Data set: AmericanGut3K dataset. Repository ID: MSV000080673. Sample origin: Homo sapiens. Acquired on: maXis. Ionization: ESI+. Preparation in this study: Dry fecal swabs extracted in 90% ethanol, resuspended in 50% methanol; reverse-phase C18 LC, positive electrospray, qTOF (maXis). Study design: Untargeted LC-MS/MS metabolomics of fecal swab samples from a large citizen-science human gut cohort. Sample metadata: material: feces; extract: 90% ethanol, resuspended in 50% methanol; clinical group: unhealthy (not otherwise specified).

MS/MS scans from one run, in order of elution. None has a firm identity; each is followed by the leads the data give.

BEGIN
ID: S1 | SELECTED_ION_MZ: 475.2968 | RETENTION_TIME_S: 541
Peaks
98.9836; 100 <H4O4P+> / 116.9938; 8 / 175.1277; 2 /
267.1705; 15 <C12H28O4P+> / 268.1738; 3 / 363.1725; 5 <C20H28O4P+> /
419.2341; 7 <C24H36O4P+ (C4H8 lost)> / 428.2614; 3 / 435.3589; 26 /
436.3595; 5 / 472.3354; 3 / 473.3004; 7 /
473.3444; 4 / 475.2980; 5 <C28H44O4P+ (precursor)>
END
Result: Best ion formula, uncertain: C28H44O4P+. A better scan would help confirm this. (p = 0.88).
Chance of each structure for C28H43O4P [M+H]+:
- 0.12 CC(C)(C)CC(C)(C)c1ccc(OP(=O)(O)Oc2ccc(C(C)(C)CC(C)(C)C)cc2)cc1
- 0.04 bis(2,4-ditert-butylphenyl) hydrogen phosphate, CC(C)(C)c1ccc(OP(=O)(O)Oc2ccc(C(C)(C)C)cc2C(C)(C)C)c(C(C)(C)C)c1
- 0.84 something else

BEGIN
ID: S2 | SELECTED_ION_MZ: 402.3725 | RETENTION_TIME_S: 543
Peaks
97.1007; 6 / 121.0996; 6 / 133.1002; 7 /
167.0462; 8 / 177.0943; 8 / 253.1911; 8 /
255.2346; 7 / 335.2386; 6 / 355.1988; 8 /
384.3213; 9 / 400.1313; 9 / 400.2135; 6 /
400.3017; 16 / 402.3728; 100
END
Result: Best ion formula, uncertain: C27H48NO+. A better scan would help confirm this.

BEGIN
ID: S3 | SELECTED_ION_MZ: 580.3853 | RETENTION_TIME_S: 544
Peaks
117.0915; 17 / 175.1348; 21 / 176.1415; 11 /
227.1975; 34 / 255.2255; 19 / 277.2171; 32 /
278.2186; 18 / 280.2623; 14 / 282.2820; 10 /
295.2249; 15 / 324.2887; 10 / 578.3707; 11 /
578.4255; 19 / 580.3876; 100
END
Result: By mass alone: 117.0915 C6H13O2+.

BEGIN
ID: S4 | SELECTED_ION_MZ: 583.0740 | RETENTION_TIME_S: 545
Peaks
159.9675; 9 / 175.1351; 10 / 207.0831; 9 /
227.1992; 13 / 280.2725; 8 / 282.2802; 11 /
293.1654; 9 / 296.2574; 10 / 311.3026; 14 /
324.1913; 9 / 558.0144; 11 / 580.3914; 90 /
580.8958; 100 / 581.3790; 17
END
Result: Not annotated.

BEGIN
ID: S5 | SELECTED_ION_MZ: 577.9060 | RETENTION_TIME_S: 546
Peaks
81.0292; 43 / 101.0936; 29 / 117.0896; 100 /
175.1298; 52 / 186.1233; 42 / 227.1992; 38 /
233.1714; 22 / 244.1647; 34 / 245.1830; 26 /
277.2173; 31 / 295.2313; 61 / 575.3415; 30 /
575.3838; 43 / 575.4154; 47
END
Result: No annotation.

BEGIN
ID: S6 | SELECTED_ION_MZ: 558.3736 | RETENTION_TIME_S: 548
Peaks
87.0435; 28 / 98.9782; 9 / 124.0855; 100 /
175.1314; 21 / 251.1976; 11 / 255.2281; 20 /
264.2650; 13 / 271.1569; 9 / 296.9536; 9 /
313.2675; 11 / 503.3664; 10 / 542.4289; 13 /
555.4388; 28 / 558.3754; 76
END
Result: By mass alone: 87.0435 C4H7O2+.

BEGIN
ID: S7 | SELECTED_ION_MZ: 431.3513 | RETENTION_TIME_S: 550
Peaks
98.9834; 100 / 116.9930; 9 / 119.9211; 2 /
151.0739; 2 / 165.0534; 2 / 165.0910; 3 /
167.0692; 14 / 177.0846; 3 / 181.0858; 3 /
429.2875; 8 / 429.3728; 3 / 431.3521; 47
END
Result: Best ion formula, uncertain: C28H47O3+. A better scan would help confirm this. Some main peaks are unassigned, so the spectrum may be mixed.

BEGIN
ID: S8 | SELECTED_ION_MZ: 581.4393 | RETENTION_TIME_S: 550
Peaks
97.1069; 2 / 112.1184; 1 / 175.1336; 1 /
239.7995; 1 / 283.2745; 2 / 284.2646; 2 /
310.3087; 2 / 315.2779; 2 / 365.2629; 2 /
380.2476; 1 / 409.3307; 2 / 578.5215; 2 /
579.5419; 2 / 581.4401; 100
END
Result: Best ion formula, uncertain: C32H62NaO7+. A better scan would help confirm this.

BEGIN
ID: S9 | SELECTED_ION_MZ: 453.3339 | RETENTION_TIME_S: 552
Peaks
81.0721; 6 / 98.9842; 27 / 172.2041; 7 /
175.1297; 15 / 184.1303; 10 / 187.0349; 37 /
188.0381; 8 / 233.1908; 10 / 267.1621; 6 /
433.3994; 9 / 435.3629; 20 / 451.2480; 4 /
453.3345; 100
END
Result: Best ion formula, uncertain: C30H45O3+. A better scan would help confirm this.

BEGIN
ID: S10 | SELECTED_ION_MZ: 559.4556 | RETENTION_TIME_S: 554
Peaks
124.0854; 10 / 171.1370; 4 / 199.1693; 7 <C12H23O2+> /
227.1997; 100 <C14H27O2+> / 228.2045; 19 / 255.2310; 7 <C16H31O2+> /
283.2658; 6 / 515.3171; 2 / 556.4066; 2
END
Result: [M+H]+ of C32H62O7; a weak lead is CCCCCCCCCCCC(=O)OCCOCCOCCOCCOC(=O)CCCCCCCCCCC or something close to it. (p = 0.66).
Chance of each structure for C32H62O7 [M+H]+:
- 0.66 CCCCCCCCCCCC(=O)OCCOCCOCCOCCOC(=O)CCCCCCCCCCC
- 0.34 something else

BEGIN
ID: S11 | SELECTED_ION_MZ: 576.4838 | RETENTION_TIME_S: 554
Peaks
87.0471; 5 / 117.0902; 6 <C6H13O2+> / 125.1323; 4 <C9H17+> /
170.0887; 4 / 186.1172; 8 / 199.1698; 10 <C12H23O2+> /
227.2004; 100 <C14H27O2+> / 228.2016; 27 / 255.2324; 7 <C16H31O2+> /
282.2889; 4 / 359.2668; 4 / 519.4258; 4 /
573.3751; 8 / 576.4872; 14 <C32H66NO7+ (precursor)>
END
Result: Best ion formula, uncertain: C32H66NO7+. A better scan would help confirm this. (p = 0.79)

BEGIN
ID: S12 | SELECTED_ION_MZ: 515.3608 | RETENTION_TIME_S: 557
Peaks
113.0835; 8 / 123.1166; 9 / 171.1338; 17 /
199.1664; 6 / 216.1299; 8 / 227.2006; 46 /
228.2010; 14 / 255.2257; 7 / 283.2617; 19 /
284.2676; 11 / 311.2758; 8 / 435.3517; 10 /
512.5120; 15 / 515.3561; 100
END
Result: By mass alone: 123.1166 C9H15+.

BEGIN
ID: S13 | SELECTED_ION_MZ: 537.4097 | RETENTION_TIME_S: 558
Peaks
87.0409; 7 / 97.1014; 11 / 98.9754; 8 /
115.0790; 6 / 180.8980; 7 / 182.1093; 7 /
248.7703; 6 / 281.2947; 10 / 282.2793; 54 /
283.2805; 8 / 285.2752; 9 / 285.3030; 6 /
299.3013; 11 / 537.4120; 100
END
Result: By mass alone: 97.1014 C7H13+.

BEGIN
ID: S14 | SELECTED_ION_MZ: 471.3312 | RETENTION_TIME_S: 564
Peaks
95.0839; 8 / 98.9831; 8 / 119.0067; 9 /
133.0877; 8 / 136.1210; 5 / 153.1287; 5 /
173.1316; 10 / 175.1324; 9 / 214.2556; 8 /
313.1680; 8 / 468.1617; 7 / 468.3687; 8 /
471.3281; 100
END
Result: Best ion formula, uncertain: C26H47O7+.

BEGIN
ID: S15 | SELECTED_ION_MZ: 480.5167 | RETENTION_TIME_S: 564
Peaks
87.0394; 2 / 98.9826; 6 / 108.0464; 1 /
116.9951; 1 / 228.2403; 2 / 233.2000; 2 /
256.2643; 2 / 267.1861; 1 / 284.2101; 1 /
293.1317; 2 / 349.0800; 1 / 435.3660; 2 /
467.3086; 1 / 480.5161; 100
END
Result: Best ion formula, uncertain: C32H66NO+. A better scan would help confirm this.

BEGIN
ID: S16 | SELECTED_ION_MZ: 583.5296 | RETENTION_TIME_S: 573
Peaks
93.0684; 9 / 181.1557; 7 / 195.0601; 8 /
242.9998; 7 / 247.2457; 11 / 265.2534; 58 <C18H33O+> /
281.2458; 9 <C18H33O2+> / 282.2710; 7 / 283.2629; 100 <C18H35O2+> /
284.2643; 23 / 299.2531; 26 / 417.2485; 6 /
521.4297; 7 / 529.4946; 7 <C36H65O2+ (3 H2O lost)>
END
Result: C36H71O5+; most likely C36H70O5 as [M+H]+. No structure assigned. (p = 0.80).
Chance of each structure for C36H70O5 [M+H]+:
- 0.14 12-(12-hydroxyoctadecanoyloxy)octadecanoic acid, CCCCCCC(O)CCCCCCCCCCC(=O)OC(CCCCCC)CCCCCCCCCCC(=O)O
- 0.10 12-(7-hydroxyoctadecanoyloxy)octadecanoic acid, CCCCCCCCCCCC(O)CCCCCC(=O)OC(CCCCCC)CCCCCCCCCCC(=O)O
- 0.04 2-(2-hexadecanoyloxyethoxy)ethyl hexadecanoate, CCCCCCCCCCCCCCCC(=O)OCCOCCOC(=O)CCCCCCCCCCCCCCC
- 0.72 something else

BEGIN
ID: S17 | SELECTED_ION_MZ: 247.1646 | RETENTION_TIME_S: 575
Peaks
80.9475; 5 / 83.0613; 10 / 124.0857; 100 <C6H10N3+> /
125.0824; 17 <C5H9N4+> / 138.1023; 5 <C7H12N3+> / 189.0999; 6 /
192.1442; 8
END
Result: Best ion formula, uncertain: C12H19N6+. (p = 0.85)

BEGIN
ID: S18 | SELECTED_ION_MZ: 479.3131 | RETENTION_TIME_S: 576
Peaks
87.0444; 5 <C4H7O2+> / 98.9829; 100 <H4O4P+> / 113.1319; 4 <C8H17+> /
116.9805; 4 / 145.0762; 4 / 149.1328; 6 <C11H17+> /
228.2327; 5 / 256.2635; 17 / 267.1744; 19 /
283.2639; 5 <C18H35O2+> / 284.2926; 9 / 314.8132; 8 /
435.3643; 12 / 436.3566; 9
END
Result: Best ion formula, uncertain: C24H48O7P+. (p = 0.66)

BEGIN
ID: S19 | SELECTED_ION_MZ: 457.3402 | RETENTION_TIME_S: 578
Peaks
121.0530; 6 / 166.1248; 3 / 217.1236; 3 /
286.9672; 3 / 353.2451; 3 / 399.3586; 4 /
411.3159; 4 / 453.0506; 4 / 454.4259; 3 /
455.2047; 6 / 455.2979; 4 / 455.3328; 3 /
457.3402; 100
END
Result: Best ion formula, uncertain: C28H45N2O3+. A better scan would help confirm this.

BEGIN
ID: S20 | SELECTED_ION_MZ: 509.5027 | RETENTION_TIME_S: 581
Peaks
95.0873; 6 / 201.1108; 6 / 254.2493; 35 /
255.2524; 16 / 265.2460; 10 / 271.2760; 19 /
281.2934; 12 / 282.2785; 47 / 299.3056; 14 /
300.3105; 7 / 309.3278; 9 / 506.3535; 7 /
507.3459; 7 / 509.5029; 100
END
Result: Best ion formula, uncertain: C32H65N2O2+. A better scan would help confirm this.

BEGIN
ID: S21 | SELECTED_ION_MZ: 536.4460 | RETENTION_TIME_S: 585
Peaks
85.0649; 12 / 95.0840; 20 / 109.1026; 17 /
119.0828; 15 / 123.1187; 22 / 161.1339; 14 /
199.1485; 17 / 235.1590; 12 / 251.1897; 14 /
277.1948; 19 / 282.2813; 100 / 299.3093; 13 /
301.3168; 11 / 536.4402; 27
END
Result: Best ion formula, uncertain: C36H58NO2+. Another ion of the same compound would help confirm this.

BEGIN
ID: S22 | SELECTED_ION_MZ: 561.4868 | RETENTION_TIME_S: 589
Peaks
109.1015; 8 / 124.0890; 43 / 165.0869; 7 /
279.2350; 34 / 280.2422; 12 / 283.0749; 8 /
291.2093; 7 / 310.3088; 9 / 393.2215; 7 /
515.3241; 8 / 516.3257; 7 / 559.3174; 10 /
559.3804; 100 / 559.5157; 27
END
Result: Best ion formula, uncertain: C36H65O4+.

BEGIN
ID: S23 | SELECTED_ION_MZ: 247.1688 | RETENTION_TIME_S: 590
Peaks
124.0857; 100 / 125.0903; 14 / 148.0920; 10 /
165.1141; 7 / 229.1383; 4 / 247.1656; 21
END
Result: Composition C16H23O2+; not identified further. A better scan would help confirm this. Some main peaks are unassigned, so the spectrum may be mixed.

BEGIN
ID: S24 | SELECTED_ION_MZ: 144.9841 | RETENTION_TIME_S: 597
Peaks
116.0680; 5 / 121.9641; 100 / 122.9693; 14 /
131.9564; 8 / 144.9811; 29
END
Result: Likely inorganic or metal-containing ion. A better scan would help confirm this. (p = 0.66)

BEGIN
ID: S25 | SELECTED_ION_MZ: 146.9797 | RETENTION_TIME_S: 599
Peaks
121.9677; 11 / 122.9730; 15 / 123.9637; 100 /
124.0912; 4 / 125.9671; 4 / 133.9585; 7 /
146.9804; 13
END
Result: Likely inorganic or metal-containing ion. (p = 0.80)

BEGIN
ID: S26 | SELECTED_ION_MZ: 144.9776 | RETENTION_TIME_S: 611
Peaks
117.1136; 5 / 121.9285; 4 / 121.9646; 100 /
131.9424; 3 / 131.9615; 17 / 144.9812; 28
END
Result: Likely inorganic or metal-containing ion. A better scan would help confirm this. (p = 0.72)

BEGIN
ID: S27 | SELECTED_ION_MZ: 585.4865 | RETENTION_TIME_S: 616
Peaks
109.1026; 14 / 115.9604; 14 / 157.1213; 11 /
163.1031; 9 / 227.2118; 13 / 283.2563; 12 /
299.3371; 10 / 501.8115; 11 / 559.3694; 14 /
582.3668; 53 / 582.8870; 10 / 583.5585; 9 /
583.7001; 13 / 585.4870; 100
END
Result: Best ion formula, uncertain: C36H66NaO4+. Another ion of the same compound would help confirm this. Some main peaks are unassigned, so the spectrum may be mixed.

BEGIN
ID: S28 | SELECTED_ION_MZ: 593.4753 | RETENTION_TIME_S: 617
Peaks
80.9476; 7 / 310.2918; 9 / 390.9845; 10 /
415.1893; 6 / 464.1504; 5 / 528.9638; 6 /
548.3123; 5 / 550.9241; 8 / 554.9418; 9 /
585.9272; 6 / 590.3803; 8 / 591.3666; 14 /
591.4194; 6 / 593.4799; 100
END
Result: Best ion formula, uncertain: C36H65O6+. A better scan would help confirm this.

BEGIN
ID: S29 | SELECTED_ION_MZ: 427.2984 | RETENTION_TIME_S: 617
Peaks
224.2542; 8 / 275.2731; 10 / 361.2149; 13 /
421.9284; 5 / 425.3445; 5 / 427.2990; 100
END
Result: Best ion formula, uncertain: C23H43N2O3S+. A better scan would help confirm this.
